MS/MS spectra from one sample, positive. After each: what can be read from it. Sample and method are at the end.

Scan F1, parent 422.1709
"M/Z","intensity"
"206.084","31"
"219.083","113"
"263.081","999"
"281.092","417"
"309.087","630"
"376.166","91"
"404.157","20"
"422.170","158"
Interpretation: Likely formula C23H23N3O5 ([M+H]+, ion C23H24N3O5+). (p = 0.88). RT 4.9 min.
Annotated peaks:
  263.081 = C16H11N2O2+
  281.092 = C16H13N2O3+
  309.087 = C17H13N2O4+
  376.166 = C22H22N3O3+ (CH2O2 lost)
  422.170 = C23H24N3O5+ precursor
Possible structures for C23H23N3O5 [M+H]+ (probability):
  CC(C)CC(NC(=O)c1cc2c([nH]c3ccccc32)c(-c2ccc(CO)o2)n1)C(=O)O (in silico): 11%
  CCC(C)C(NC(=O)c1cc2c([nH]c3ccccc32)c(-c2ccc(CO)o2)n1)C(=O)O (in silico): 8%
  other: 81%

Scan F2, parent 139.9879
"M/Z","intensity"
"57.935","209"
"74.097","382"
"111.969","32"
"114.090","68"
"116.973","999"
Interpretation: Likely inorganic or metal-containing ion. (p = 0.80). RT 5.3 min.

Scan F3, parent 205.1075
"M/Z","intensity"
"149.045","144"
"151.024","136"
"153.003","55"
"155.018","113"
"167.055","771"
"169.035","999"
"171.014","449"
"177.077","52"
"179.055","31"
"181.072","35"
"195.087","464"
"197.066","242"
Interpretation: Precursor loses C4H8 to 149.045. Low-mass fragments fit 149.045 C5H9O5+. No confident formula. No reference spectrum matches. RT 4.5 min.

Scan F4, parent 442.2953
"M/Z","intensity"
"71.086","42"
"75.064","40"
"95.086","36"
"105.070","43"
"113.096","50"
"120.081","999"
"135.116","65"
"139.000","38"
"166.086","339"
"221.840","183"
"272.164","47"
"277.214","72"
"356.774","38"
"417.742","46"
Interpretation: Likely formula C27H39NO4 ([M+H]+, ion C27H40NO4+). Likely class: Carboxylic acids and derivatives. (p = 0.85). RT 4.5 min.
Annotated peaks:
  71.086 = C5H11+
  105.070 = C8H9+
  113.096 = C7H13O+
  120.081 = C8H10N+
  135.116 = C10H15+
  166.086 = C9H12NO2+

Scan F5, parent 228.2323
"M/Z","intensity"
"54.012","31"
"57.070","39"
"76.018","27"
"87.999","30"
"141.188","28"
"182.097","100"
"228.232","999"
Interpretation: Tentative composition C14H30NO+. A better scan would help confirm this. RT 4.8 min.

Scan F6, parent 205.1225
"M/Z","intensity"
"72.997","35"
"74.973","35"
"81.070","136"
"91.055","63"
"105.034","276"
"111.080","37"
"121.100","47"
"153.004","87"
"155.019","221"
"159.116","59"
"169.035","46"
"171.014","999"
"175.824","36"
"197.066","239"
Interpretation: Likely formula C13H16O2 ([M+H]+, ion C13H17O2+). Much of the strong signal is not assigned to this ion. RT 4.6 min.

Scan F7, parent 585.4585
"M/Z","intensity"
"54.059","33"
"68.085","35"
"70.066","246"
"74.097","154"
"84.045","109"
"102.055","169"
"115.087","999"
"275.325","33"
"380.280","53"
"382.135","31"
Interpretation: Low-mass fragments fit 115.087 C5H11N2O+, 102.055 C4H8NO2+, 84.045 C4H6NO+, 74.097 C4H12N+, 70.066 C4H8N+. Commonly read as 70.066 (proline immonium), though other structures fit. Formula candidates: C31H61N4O6+, score 0.17. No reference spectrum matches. RT 4.9 min.

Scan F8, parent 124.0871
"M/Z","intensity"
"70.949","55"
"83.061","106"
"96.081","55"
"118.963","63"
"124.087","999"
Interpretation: Composition C6H10N3+; not identified further. RT 4.8 min.

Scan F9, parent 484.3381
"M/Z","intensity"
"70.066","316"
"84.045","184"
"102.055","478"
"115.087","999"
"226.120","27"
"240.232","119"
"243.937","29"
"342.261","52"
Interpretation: Likely formula C25H45N3O6 ([M+H]+, ion C25H46N3O6+). (p = 0.71). RT 5.2 min.
Annotated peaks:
  70.066 = C4H8N+
  84.045 = C4H6NO+
  102.055 = C4H8NO2+
  115.087 = C5H11N2O+
  240.232 = C15H30NO+

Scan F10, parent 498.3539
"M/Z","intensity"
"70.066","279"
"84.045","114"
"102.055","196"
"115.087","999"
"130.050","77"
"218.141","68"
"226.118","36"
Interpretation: Tentative composition C26H48N3O6+. (p = 0.82). RT 4.7 min.
Annotated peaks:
  70.066 = C4H8N+
  84.045 = C4H6NO+
  102.055 = C4H8NO2+
  115.087 = C5H11N2O+
  130.050 = C5H8NO3+

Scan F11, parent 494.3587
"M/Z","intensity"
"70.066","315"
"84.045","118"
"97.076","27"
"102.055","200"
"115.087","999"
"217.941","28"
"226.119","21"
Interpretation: Tentative composition C27H48N3O5+. Likely class: Carboxylic acids and derivatives. (p = 0.83). RT 4.8 min.
Annotated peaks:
  70.066 = C4H8N+
  84.045 = C4H6NO+
  102.055 = C4H8NO2+
  115.087 = C5H11N2O+

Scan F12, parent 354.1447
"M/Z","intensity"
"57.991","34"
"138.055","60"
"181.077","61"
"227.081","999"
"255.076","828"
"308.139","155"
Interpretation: [M+H]+ of C19H19N3O4, probably CC(=O)c1nc(C(=O)NC(C(=O)O)C(C)C)cc2c1[nH]c1ccccc12. Likely class: Harmala alkaloids. (p = 0.73). RT 4.8 min.
Annotated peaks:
  138.055 = C7H8NO2+
  181.077 = C12H9N2+
  227.081 = C13H11N2O2+
  255.076 = C14H11N2O3+ (C5H9NO lost)
Possible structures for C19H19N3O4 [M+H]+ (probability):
  CC(=O)c1nc(C(=O)NC(C(=O)O)C(C)C)cc2c1[nH]c1ccccc12: 73%
  other: 27%

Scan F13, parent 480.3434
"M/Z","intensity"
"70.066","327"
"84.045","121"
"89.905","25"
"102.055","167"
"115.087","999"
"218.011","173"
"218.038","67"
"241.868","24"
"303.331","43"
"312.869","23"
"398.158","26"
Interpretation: Tentative composition C26H46N3O5+. This ion alone may not settle the call. (p = 0.78). RT 4.5 min.
Annotated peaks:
  70.066 = C4H8N+
  84.045 = C4H6NO+
  102.055 = C4H8NO2+
  115.087 = C5H11N2O+

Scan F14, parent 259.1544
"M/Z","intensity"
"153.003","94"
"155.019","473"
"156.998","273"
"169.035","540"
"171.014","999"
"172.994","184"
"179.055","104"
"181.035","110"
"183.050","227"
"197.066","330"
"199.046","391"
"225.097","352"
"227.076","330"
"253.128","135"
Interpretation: Tentative composition C13H23O5+. This ion alone may not settle the call. Much of the strong signal is not assigned to this ion. RT 4.9 min.

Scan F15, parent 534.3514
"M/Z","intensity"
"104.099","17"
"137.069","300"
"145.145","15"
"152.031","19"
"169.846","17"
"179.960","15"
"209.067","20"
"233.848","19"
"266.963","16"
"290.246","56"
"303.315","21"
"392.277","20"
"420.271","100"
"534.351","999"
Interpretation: Likely formula C27H49N3O6 ([M+Na]+, ion C27H49N3NaO6+). Likely class: Carboxylic acids and derivatives. This ion alone may not settle the call. (p = 0.90). RT 4.9 min.
Annotated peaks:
  137.069 = C5H10N2NaO+
  290.246 = C17H33NNaO+
  534.351 = C27H49N3NaO6+ precursor

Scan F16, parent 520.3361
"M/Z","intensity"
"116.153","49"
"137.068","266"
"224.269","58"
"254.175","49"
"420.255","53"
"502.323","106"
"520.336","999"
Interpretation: Likely formula C26H47N3O6 ([M+Na]+, ion C26H47N3NaO6+). This ion alone may not settle the call. (p = 0.76). RT 4.5 min.
Annotated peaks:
  137.068 = C5H10N2NaO+
  254.175 = C14H24NO3+
  520.336 = C26H47N3NaO6+ precursor

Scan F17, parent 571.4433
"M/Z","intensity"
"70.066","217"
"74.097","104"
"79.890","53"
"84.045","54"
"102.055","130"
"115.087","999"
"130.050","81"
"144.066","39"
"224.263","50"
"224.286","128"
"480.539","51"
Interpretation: Low-mass fragments fit 130.050 C5H8NO3+, 115.087 C5H11N2O+, 102.055 C4H8NO2+, 84.045 C4H6NO+, 74.097 C4H12N+, 70.066 C4H8N+. Commonly read as 70.066 (proline immonium), though other structures fit. Formula candidates: C30H59N4O6+, score 0.14. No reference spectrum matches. RT 4.7 min.

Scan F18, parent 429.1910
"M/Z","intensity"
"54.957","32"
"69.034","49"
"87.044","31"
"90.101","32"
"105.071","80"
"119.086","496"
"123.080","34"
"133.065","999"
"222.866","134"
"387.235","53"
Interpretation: Tentative composition C24H29O7+. (p = 0.88). RT 4.7 min.
Annotated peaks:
  69.034 = C4H5O+
  105.071 = C8H9+
  119.086 = C9H11+
  133.065 = C9H9O+

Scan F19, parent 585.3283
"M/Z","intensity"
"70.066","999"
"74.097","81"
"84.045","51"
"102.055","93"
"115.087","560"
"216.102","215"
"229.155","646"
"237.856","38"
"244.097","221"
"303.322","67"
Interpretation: Low-mass fragments fit 115.087 C5H11N2O+, 102.055 C4H8NO2+, 84.045 C4H6NO+, 74.097 C4H12N+, 70.066 C4H8N+. Commonly read as 70.066 (proline immonium), though other structures fit. Formula candidates: C31H45N4O7+, score 0.16. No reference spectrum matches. RT 4.9 min.

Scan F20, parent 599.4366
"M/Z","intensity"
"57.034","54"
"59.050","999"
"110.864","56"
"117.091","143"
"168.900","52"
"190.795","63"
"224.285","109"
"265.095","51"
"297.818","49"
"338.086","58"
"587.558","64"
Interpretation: [M+H]+ of C30H62O11; best candidate, uncertain: PPG (10), CC(O)COC(C)COC(C)COC(C)COC(C)COC(C)COC(C)COC(C)COC(C)COC(C)CO. Likely class: Organooxygen compounds. A better scan would help confirm this. (p = 0.57). RT 4.6 min.
Annotated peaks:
  57.034 = C3H5O+
  59.050 = C3H7O+
  117.091 = C6H13O2+
Possible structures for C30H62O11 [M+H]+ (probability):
  PPG (10), CC(O)COC(C)COC(C)COC(C)COC(C)COC(C)COC(C)COC(C)COC(C)COC(C)CO: 57%
  CC(O)COC(C)COC(C)COC(C)COC(C)COCC(C)OCC(C)OCC(C)OCC(C)OCC(C)O: 20%
  other: 23%

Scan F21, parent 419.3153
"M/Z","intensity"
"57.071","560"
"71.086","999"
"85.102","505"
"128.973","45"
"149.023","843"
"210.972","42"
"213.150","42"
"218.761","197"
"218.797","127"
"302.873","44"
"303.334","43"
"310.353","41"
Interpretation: Likely formula C26H42O4 ([M+H]+, ion C26H43O4+). Likely class: Benzene and substituted derivatives. (p = 0.96). RT 5.2 min.
Annotated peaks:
  57.071 = C4H9+
  71.086 = C5H11+
  85.102 = C6H13+
  149.023 = C8H5O3+
  213.150 = C12H21O3+
Possible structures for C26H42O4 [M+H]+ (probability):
  Diisononyl phthalate, CC(C)CCCCCCOC(=O)c1ccccc1C(=O)OCCCCCCC(C)C: 30%
  Bis(3,5,5-trimethylhexyl) phthalate, CC(CCOC(=O)c1ccccc1C(=O)OCCC(C)CC(C)(C)C)CC(C)(C)C: 5%
  bis(2,4-dimethylheptyl) benzene-1,2-dicarboxylate, CCCC(C)CC(C)COC(=O)c1ccccc1C(=O)OCC(C)CC(C)CCC: 3%
  other: 62%

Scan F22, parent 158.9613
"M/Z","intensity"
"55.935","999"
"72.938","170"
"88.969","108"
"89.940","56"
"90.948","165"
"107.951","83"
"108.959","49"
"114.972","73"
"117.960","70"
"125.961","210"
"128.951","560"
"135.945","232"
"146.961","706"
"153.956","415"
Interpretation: Likely inorganic or metal-containing ion. (p = 0.80). RT 5.2 min.

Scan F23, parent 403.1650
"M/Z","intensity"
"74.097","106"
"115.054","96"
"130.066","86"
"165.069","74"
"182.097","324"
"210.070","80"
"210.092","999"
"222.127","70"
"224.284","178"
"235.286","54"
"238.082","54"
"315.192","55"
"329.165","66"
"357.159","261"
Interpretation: Likely formula C24H22N2O4 ([M+H]+, ion C24H23N2O4+). Likely class: Carboxylic acids and derivatives. (p = 0.85). RT 4.9 min.
Annotated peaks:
  74.097 = C4H12N+
  115.054 = C9H7+
  130.066 = C9H8N+
  165.069 = C13H9+
  182.097 = C13H12N+
  210.092 = C14H12NO+
  329.165 = C22H21N2O+ (C2H2O3 lost)
  357.159 = C23H21N2O2+ (CH2O2 lost)

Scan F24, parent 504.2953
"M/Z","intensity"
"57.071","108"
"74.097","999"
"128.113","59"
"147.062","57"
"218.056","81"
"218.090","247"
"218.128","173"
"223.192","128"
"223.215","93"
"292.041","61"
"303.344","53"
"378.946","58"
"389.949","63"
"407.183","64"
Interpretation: Tentative composition C28H42NO7+. A better scan would help confirm this. (p = 0.70). RT 5.1 min.
Annotated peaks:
  57.071 = C4H9+
  74.097 = C4H12N+

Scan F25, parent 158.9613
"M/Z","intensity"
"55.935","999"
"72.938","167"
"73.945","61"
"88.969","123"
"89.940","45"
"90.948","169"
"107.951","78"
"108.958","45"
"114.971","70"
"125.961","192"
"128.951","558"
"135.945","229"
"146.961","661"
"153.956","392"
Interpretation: Likely inorganic or metal-containing ion. (p = 0.80). RT 4.9 min.

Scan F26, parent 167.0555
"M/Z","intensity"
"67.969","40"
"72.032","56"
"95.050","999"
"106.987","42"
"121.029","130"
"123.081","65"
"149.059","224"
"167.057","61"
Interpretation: No confident formula. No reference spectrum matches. RT 5.1 min.

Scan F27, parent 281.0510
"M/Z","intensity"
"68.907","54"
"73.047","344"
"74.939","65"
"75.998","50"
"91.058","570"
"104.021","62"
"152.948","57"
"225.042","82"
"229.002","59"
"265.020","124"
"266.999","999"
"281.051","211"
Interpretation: Likely siloxane background ion. (p = 0.95). RT 5.0 min.

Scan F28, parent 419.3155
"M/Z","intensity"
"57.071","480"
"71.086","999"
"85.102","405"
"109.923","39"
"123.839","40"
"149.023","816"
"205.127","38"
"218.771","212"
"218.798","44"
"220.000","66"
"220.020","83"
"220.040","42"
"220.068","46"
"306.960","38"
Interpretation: Likely formula C26H42O4 ([M+H]+, ion C26H43O4+). Likely class: Benzene and substituted derivatives. (p = 0.95). RT 4.5 min.
Annotated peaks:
  57.071 = C4H9+
  71.086 = C5H11+
  85.102 = C6H13+
  149.023 = C8H5O3+
Possible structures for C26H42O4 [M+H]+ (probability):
  Diisononyl phthalate, CC(C)CCCCCCOC(=O)c1ccccc1C(=O)OCCCCCCC(C)C: 30%
  Bis(3,5,5-trimethylhexyl) phthalate, CC(CCOC(=O)c1ccccc1C(=O)OCCC(C)CC(C)(C)C)CC(C)(C)C: 5%
  bis(2,4-dimethylheptyl) benzene-1,2-dicarboxylate, CCCC(C)CC(C)COC(=O)c1ccccc1C(=O)OCC(C)CC(C)CCC: 3%
  other: 62%

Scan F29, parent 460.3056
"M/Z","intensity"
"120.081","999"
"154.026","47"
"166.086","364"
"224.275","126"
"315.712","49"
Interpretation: Likely formula C27H41NO5 ([M+H]+, ion C27H42NO5+). Likely class: Carboxylic acids and derivatives. (p = 0.86). RT 4.8 min.
Annotated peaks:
  120.081 = C8H10N+
  166.086 = C9H12NO2+

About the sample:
Listed for the study as a whole: Botrytis cinerea, Bacillus subtilis
MS platform: Q Exactive HF
Study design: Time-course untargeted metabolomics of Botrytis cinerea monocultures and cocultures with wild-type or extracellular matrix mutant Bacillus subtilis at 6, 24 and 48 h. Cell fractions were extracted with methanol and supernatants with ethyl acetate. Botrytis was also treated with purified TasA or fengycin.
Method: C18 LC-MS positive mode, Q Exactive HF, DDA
Data set: Botrytis-Bacillus - Interaction
MassIVE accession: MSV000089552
